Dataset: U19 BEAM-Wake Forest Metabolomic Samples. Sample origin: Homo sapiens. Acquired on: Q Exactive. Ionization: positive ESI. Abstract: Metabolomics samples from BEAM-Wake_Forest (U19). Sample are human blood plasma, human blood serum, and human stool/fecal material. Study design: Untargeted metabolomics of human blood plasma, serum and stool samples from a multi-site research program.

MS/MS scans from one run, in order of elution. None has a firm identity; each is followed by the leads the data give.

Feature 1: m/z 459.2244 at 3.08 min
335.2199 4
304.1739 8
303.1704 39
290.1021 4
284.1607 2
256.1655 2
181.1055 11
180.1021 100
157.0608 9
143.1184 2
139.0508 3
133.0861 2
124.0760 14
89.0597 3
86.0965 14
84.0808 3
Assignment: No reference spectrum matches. Ranked ion formulas (unconfirmed): C23H31N4O6+ (score 0.24, explains 100%). Fragments with one fitting formula: 157.0608 C6H9N2O3+, 124.0760 C7H10NO+, 86.0965 C5H12N+.

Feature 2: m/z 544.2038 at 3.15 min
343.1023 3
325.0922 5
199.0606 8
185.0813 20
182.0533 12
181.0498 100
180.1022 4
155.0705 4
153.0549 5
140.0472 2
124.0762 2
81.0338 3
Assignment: [M+NH4]+ of C24H30O13; a weak lead is COc1cc(C(=O)OCC2OC(Oc3cc(OC)c(OC)c(OC)c3)C(O)C(O)C2O)cc(OC)c1O or something close to it. Likely class: Tannins.
Chance of each structure for C24H30O13 [M+NH4]+: 38% COc1cc(C(=O)OCC2OC(Oc3cc(OC)c(OC)c(OC)c3)C(O)C(O)C2O)cc(OC)c1O; 62% something else
Assigned peaks: 153.0549: C8H9O3+; 155.0705: C8H11O3+; 181.0498: C9H9O4+; 185.0813: C9H13O4+; 199.0606: C9H11O5+; 325.0922: C15H17O8+

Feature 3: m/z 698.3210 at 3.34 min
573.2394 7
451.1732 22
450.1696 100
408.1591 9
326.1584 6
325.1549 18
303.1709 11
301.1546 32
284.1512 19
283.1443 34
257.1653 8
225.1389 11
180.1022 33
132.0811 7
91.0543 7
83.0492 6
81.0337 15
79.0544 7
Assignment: C35H48N5O8S+; most likely C35H47N5O8S as [M+H]+. No structure assigned. Likely class: Tetrapyrroles and derivatives.
Assigned peaks: 79.0544: C6H7+; 81.0337: C5H5O+; 83.0492: C5H7O+; 91.0543: C7H7+; 132.0811: C9H10N+; 180.1022: C10H14NO2+; 257.1653: C16H21N2O+; 284.1512: C15H18N5O+; 303.1709: C17H23N2O3+; 408.1591: C19H26N3O5S+; 450.1696: C21H28N3O6S+; 573.2394: C28H37N4O7S+

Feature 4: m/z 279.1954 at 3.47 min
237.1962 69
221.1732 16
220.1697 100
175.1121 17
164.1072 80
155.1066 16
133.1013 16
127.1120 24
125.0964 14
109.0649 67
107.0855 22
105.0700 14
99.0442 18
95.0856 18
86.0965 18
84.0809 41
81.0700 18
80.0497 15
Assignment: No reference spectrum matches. Formula: undetermined. Fragments with one fitting formula: 155.1066 C9H15O2+, 133.1013 C10H13+, 127.1120 C8H15O+, 125.0964 C8H13O+, 109.0649 C7H9O+, 107.0855 C8H11+, 105.0700 C8H9+, 99.0442 C5H7O2+, 95.0856 C7H11+, 86.0965 C5H12N+, 84.0809 C5H10N+, 81.0700 C6H9+.

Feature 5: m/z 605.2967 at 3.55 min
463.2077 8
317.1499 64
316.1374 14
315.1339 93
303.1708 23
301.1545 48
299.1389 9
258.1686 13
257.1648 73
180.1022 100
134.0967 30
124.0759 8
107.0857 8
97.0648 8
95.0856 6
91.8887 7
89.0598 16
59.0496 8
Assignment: C33H41N4O7+; most likely C33H40N4O7 as [M+H]+. No structure assigned. Likely class: Tetrapyrroles and derivatives.
Assigned peaks: 59.0496: C3H7O+; 95.0856: C7H11+; 97.0648: C6H9O+; 107.0857: C8H11+; 124.0759: C7H10NO+; 134.0967: C9H12N+; 180.1022: C10H14NO2+; 257.1648: C16H21N2O+; 299.1389: C17H19N2O3+; 301.1545: C17H21N2O3+; 303.1708: C17H23N2O3+; 315.1339: C17H19N2O4+; 317.1499: C17H21N2O4+

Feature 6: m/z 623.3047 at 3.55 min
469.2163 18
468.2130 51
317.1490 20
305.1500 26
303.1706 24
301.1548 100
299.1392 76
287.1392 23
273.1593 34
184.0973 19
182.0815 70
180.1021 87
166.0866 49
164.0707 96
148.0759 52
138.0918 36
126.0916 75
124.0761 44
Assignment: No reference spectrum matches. Formula: undetermined. Fragments with one fitting formula: 166.0866 C9H12NO2+, 138.0918 C8H12NO+, 126.0916 C7H12NO+, 124.0761 C7H10NO+.

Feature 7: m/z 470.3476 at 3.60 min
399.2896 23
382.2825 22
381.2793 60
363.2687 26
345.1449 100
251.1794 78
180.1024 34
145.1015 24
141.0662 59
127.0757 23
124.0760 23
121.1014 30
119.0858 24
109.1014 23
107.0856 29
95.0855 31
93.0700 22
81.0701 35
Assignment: Ion formula probably C26H48NO6+. Likely class: Steroids and steroid derivatives.
Assigned peaks: 81.0701: C6H9+; 93.0700: C7H9+; 95.0855: C7H11+; 107.0856: C8H11+; 109.1014: C8H13+; 119.0858: C9H11+; 121.1014: C9H13+; 127.0757: C7H11O2+; 145.1015: C11H13+; 180.1024: C10H14NO2+; 251.1794: C19H23+; 381.2793: C26H37O2+ loss of H11NO4; 399.2896: C26H39O3+ loss of H9NO3

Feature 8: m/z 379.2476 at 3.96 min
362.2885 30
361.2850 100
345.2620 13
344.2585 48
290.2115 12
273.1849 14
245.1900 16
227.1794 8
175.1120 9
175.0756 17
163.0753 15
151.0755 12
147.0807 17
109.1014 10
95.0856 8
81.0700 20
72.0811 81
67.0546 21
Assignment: Ion formula C22H35O5+; adduct and structure open. A better scan would help confirm this. Some main peaks are unassigned, so the spectrum may be mixed.

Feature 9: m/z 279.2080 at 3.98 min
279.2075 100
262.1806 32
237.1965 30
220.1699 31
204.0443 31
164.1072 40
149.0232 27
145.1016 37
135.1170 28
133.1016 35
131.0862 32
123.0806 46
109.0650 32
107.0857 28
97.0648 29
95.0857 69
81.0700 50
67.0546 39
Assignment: Ion formula probably C16H27N2O2+. A better scan would help confirm this.
Assigned peaks: 67.0546: C5H7+; 81.0700: C6H9+; 95.0857: C7H11+; 97.0648: C6H9O+; 107.0857: C8H11+; 109.0650: C7H9O+; 123.0806: C8H11O+; 131.0862: C10H11+; 133.1016: C10H13+; 135.1170: C10H15+; 145.1016: C11H13+; 164.1072: C10H14NO+; 220.1699: C14H22NO+ loss of C2H5NO; 237.1965: C14H25N2O+ loss of C2H2O; 262.1806: C16H24NO2+ loss of NH3; 279.2075: C16H27N2O2+ precursor

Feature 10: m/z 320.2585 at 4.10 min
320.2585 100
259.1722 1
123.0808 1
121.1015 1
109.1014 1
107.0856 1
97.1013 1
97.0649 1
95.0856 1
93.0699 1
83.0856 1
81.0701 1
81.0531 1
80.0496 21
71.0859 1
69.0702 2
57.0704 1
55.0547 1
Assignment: [M]+ of C20H34NO2; a weak lead is 15-pyridin-1-ium-1-ylpentadecanoic acid, O=C(O)CCCCCCCCCCCCCC[n+]1ccccc1 or something close to it.
Chance of each structure for C20H34NO2 [M]+: 52% 15-pyridin-1-ium-1-ylpentadecanoic acid, O=C(O)CCCCCCCCCCCCCC[n+]1ccccc1; 48% something else
Assigned peaks: 55.0547: C4H7+; 69.0702: C5H9+; 80.0496: C5H6N+; 81.0701: C6H9+; 83.0856: C6H11+; 95.0856: C7H11+; 97.0649: C6H9O+; 97.1013: C7H13+; 107.0856: C8H11+; 320.2585: C20H34NO2+ precursor

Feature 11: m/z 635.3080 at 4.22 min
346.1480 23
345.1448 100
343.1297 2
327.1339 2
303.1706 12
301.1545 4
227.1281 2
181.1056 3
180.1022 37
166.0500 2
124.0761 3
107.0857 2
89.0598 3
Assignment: C34H43N4O8+; most likely C34H42N4O8 as [M+H]+. No structure assigned. Likely class: Tetrapyrroles and derivatives.
Assigned peaks: 180.1022: C10H14NO2+; 301.1545: C17H21N2O3+; 303.1706: C17H23N2O3+; 345.1448: C18H21N2O5+

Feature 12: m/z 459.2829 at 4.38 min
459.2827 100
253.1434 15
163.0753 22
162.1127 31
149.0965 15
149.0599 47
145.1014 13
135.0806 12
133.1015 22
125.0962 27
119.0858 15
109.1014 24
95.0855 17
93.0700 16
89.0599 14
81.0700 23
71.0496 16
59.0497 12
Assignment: Ion formula probably C24H40N2NaO5+. Another ion of the same compound would help confirm this.
Assigned peaks: 59.0497: C3H7O+; 71.0496: C4H7O+; 81.0700: C6H9+; 93.0700: C7H9+; 95.0855: C7H11+; 109.1014: C8H13+; 119.0858: C9H11+; 125.0962: C8H13O+; 133.1015: C10H13+; 135.0806: C9H11O+; 145.1014: C11H13+; 149.0599: C9H9O2+; 149.0965: C10H13O+; 162.1127: C7H16NO3+; 163.0753: C10H11O2+; 253.1434: C14H21O4+; 459.2827: C24H40N2NaO5+ precursor

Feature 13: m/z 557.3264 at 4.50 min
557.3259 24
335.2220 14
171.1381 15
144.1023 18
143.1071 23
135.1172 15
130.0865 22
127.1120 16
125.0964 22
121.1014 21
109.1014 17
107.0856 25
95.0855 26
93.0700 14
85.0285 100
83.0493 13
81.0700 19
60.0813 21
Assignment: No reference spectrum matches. Formula: undetermined. Fragments with one fitting formula: 171.1381 C10H19O2+, 144.1023 C7H14NO2+, 143.1071 C8H15O2+, 135.1172 C10H15+, 130.0865 C6H12NO2+, 127.1120 C8H15O+, 125.0964 C8H13O+, 121.1014 C9H13+, 109.1014 C8H13+, 107.0856 C8H11+, 95.0855 C7H11+, 93.0700 C7H9+, 85.0285 C4H5O2+, 83.0493 C5H7O+, 81.0700 C6H9+, 60.0813 C3H10N+.

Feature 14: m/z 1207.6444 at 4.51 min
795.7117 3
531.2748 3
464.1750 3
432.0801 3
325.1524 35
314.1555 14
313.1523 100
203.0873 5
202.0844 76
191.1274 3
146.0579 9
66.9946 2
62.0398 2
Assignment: Ion formula probably C66H88N8NaO12+.
Chance of each structure for C33H44N4O6 [2M+Na]+: 30% Urobilinogen, CCC1=C(C)C(Cc2[nH]c(Cc3[nH]c(CC4NC(=O)C(C)=C4CC)c(C)c3CCC(=O)O)c(CCC(=O)O)c2C)NC1=O; 70% something else
Assigned peaks: 146.0579: C7H9NNaO+

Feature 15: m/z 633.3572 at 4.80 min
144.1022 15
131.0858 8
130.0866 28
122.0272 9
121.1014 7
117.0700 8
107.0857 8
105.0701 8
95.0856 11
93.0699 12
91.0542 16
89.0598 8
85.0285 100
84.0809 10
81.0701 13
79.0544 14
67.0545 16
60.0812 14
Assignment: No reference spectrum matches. Ranked ion formulas (unconfirmed): C34H53N2O7S+ (score 0.40, explains 100%). Fragments with one fitting formula: 144.1022 C7H14NO2+, 131.0858 C10H11+, 130.0866 C6H12NO2+, 121.1014 C9H13+, 117.0700 C9H9+, 107.0857 C8H11+, 105.0701 C8H9+, 95.0856 C7H11+, 93.0699 C7H9+, 91.0542 C7H7+, 89.0598 C4H9O2+, 85.0285 C4H5O2+, 84.0809 C5H10N+, 81.0701 C6H9+, 79.0544 C6H7+, 67.0545 C5H7+, 60.0812 C3H10N+.

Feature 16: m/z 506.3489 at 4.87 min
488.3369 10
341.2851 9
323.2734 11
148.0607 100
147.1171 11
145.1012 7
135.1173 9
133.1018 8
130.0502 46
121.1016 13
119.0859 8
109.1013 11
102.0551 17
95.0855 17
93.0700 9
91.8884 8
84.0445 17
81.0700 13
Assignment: [M+H]+ of C29H47NO6; a weak lead is glutamylolithocholic acid, CC(CCC(=O)NC(CCC(=O)O)C(=O)O)C1CCC2C3CCC4CC(O)CCC4(C)C3CCC12C or something close to it.
Chance of each structure for C29H47NO6 [M+H]+: 32% glutamylolithocholic acid, CC(CCC(=O)NC(CCC(=O)O)C(=O)O)C1CCC2C3CCC4CC(O)CCC4(C)C3CCC12C; 68% something else
Assigned peaks: 81.0700: C6H9+; 84.0445: C4H6NO+; 93.0700: C7H9+; 95.0855: C7H11+; 102.0551: C4H8NO2+; 109.1013: C8H13+; 119.0859: C9H11+; 121.1016: C9H13+; 130.0502: C5H8NO3+; 133.1018: C10H13+; 135.1173: C10H15+; 145.1012: C11H13+; 147.1171: C11H15+; 148.0607: C5H10NO4+; 323.2734: C24H35+; 341.2851: C24H37O+; 488.3369: C29H46NO5+ loss of H2O

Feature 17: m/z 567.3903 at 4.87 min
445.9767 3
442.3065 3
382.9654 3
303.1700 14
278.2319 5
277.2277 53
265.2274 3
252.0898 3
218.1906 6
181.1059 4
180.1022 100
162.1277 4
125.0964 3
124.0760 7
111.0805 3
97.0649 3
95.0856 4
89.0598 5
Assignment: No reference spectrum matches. Ranked ion formulas (unconfirmed): C33H51N4O4+ (score 0.16, explains 91%). Fragments with one fitting formula: 124.0760 C7H10NO+.

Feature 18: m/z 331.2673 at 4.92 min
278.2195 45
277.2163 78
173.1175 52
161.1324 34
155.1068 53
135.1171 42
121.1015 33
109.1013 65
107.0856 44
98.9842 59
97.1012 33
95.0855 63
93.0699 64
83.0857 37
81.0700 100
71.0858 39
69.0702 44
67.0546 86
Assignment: Ion formula probably C18H36NO4+. The selected precursor is its M+1 isotope peak.

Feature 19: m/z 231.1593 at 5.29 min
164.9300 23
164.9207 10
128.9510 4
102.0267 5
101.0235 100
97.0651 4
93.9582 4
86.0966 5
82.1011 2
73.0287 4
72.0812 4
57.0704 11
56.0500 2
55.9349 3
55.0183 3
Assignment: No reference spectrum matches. Ranked ion formulas (unconfirmed): C12H23O4+ (score 0.61, explains 45%). The first would be C12H22O4 as [M+H]+. Under C12H23O4+: fragments: 101.0235 C4H5O3+, 97.0651 C6H9O+, 57.0704 C4H9+.

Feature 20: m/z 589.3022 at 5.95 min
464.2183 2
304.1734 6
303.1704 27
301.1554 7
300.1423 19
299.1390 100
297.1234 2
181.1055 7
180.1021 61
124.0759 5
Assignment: [M+H]+ of C33H40N4O6; a weak lead is C=CC1=C(C)C(Cc2[nH]c(Cc3[nH]c(C=C4NC(=O)C(C)=C4CC)c(C)c3CCC(=O)O)c(CCC(=O)O)c2C)NC1=O or something close to it. Likely class: Tetrapyrroles and derivatives.
Assigned peaks: 124.0759: C7H10NO+; 180.1021: C10H14NO2+; 299.1390: C17H19N2O3+; 301.1554: C17H21N2O3+; 303.1704: C17H23N2O3+

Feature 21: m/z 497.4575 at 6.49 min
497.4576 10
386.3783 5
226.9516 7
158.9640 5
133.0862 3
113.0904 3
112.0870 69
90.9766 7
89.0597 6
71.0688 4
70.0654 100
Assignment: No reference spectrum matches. Ranked ion formulas (unconfirmed): C32H57N4+ (score 0.09, explains 59%). Fragments with one fitting formula: 112.0870 C5H10N3+, 89.0597 C4H9O2+, 70.0654 C4H8N+.

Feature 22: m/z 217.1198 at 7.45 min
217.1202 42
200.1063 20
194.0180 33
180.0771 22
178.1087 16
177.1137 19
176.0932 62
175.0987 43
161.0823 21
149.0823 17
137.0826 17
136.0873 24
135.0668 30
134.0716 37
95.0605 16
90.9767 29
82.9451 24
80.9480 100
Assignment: Ion formula probably C10H13N6+. Another ion of the same compound would help confirm this.
Assigned peaks: 95.0605: C5H7N2+; 134.0716: C7H8N3+ loss of C3H5N3; 135.0668: C6H7N4+ loss of C4H6N2; 136.0873: C7H10N3+ loss of C3H3N3; 137.0826: C6H9N4+ loss of C4H4N2; 149.0823: C7H9N4+ loss of C3H4N2; 161.0823: C8H9N4+ loss of C2H4N2; 175.0987: C9H11N4+ loss of CH2N2; 176.0932: C8H10N5+ loss of C2H3N; 178.1087: C8H12N5+ loss of C2HN; 217.1202: C10H13N6+ precursor

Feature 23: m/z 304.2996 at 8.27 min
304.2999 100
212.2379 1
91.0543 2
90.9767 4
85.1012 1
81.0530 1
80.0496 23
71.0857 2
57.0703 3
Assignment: [M]+ of C21H38N; probably Cetylpyridinium, CCCCCCCCCCCCCCCC[n+]1ccccc1 or a near isomer. Likely class: Pyridines and derivatives.
Chance of each structure for C21H38N [M]+: 46% Cetylpyridinium, CCCCCCCCCCCCCCCC[n+]1ccccc1; 54% something else
Assigned peaks: 57.0703: C4H9+; 71.0857: C5H11+; 80.0496: C5H6N+; 91.0543: C7H7+; 304.2999: C21H38N+ precursor

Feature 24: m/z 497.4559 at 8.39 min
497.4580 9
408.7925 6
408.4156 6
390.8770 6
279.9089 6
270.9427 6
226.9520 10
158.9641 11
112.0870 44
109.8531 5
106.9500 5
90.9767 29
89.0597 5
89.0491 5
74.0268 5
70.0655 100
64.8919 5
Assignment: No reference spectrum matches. Formula: undetermined. Fragments with one fitting formula: 112.0870 C5H10N3+, 70.0655 C4H8N+.

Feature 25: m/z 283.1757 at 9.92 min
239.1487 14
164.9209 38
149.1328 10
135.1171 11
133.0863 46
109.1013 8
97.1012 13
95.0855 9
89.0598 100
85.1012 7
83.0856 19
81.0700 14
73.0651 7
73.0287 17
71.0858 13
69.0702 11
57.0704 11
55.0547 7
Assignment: [M+H]+ of C12H26O7, probably Hexaethylene glycol, OCCOCCOCCOCCOCCOCCO. Likely class: Organooxygen compounds.
Chance of each structure for C12H26O7 [M+H]+: 83% Hexaethylene glycol, OCCOCCOCCOCCOCCOCCO; 17% something else
Assigned peaks: 55.0547: C4H7+; 57.0704: C4H9+; 69.0702: C5H9+; 71.0858: C5H11+; 73.0287: C3H5O2+; 73.0651: C4H9O+; 81.0700: C6H9+; 83.0856: C6H11+; 85.1012: C6H13+; 89.0598: C4H9O2+ from *CCOCCO; 95.0855: C7H11+; 97.1012: C7H13+; 109.1013: C8H13+; 133.0863: C6H13O3+ from *CCOCCOCCO; 135.1171: C10H15+; 149.1328: C11H17+; 239.1487: C10H23O6+ loss of C2H4O
